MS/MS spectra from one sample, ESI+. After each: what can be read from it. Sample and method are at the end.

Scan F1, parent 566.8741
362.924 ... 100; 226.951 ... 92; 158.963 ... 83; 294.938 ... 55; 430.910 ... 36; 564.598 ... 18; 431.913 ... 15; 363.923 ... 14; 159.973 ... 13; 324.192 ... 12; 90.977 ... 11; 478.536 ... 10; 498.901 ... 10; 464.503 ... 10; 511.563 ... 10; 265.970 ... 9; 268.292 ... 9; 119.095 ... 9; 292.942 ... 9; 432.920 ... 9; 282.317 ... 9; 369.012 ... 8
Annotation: Reads as inorganic or metal-containing ion. This scan alone may not settle the call. Observed at 706 s.

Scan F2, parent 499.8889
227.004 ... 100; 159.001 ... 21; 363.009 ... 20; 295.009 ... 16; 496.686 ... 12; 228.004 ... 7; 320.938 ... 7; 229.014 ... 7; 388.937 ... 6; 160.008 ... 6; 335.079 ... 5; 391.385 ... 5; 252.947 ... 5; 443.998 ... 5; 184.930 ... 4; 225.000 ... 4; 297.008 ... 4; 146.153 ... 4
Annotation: Reads as inorganic or metal-containing ion. This scan alone may not settle the call. Observed at 734 s.

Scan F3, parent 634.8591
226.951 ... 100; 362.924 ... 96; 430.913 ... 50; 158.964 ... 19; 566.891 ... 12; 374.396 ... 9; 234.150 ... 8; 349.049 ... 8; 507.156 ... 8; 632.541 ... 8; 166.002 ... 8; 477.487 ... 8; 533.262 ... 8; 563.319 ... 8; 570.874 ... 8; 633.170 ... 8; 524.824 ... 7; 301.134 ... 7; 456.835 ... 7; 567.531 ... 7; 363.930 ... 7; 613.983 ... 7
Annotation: Reads as inorganic or metal-containing ion. Observed at 705 s.

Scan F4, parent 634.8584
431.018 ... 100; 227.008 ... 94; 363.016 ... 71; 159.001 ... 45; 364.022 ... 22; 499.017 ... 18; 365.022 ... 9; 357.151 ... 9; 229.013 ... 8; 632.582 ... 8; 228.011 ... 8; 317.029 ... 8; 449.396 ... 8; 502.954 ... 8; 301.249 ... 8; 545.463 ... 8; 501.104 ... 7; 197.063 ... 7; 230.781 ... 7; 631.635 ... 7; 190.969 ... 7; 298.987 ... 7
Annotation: Reads as inorganic or metal-containing ion. This scan alone may not settle the call. Observed at 738 s.

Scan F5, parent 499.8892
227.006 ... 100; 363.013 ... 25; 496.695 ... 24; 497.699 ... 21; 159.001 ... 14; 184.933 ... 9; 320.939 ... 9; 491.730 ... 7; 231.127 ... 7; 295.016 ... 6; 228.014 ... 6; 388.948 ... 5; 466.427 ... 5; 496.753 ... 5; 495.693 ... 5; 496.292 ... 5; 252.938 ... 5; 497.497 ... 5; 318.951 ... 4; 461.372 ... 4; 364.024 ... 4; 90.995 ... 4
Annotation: Reads as inorganic or metal-containing ion. This scan alone may not settle the call. Observed at 678 s.

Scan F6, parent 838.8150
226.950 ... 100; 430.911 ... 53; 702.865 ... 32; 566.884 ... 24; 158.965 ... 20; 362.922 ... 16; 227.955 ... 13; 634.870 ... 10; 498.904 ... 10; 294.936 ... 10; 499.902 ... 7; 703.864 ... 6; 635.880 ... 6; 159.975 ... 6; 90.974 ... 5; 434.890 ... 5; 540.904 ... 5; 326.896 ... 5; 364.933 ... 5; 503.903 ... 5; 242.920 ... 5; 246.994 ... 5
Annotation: Reads as salt cluster ion (C9H11N2O25Na11K+). Observed at 747 s.

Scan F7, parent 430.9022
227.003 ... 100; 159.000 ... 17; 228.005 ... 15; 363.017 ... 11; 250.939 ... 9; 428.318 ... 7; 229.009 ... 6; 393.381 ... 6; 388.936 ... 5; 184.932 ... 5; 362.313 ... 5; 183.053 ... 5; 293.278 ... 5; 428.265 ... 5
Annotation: Reads as inorganic or metal-containing ion. This scan alone may not settle the call. Observed at 664 s.

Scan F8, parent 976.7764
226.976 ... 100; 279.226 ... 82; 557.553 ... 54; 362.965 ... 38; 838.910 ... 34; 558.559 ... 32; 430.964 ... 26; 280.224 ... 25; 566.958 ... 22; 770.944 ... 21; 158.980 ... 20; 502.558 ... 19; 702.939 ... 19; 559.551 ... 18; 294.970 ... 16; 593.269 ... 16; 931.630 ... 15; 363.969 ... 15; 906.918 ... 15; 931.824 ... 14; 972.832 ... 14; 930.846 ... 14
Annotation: Best ion formula, uncertain: C60H107KNO6+. This ion alone may not settle the call. Much of the strong signal is not assigned to this ion. Observed at 670 s.

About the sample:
Species: Cyanobacteria
MS platform: maXis
Preparation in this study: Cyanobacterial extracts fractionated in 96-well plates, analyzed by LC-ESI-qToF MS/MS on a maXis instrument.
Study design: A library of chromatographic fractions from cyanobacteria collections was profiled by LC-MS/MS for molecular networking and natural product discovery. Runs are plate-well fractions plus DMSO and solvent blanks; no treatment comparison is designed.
Run details: method: LC-ESI-qToF MS/MS, maXis
Title: Cyanobacteria
Accession: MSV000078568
